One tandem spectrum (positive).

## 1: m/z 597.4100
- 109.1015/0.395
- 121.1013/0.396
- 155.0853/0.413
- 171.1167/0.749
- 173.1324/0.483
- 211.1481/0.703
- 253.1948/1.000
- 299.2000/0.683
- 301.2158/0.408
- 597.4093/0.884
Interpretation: Candidate ion formulas, none certain: C32H57N2O8+, score 0.60. Assuming C32H57N2O8+: main product ions: 301.2158 C20H29O2+, 299.2000 C20H27O2+, 253.1948 C19H25+, 211.1481 C16H19+, 173.1324 C13H17+, 171.1167 C13H15+, 155.0853 C12H11+, 121.1013 C9H13+, 109.1015 C8H13+. RT 330 s.

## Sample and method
Organism listed for the study: Homo sapiens
Instrument: Q Exactive
Preparation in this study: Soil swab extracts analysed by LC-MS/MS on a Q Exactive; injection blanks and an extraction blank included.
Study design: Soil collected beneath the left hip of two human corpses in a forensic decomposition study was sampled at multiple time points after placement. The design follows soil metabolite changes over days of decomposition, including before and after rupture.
Sample: setting: pine forest; time: 2 days since placement; health: pre rupture; material: soil beneath corpse left hip; treatment: corpse decomposition
Study: Soil from Forensics Body Decomposition Project
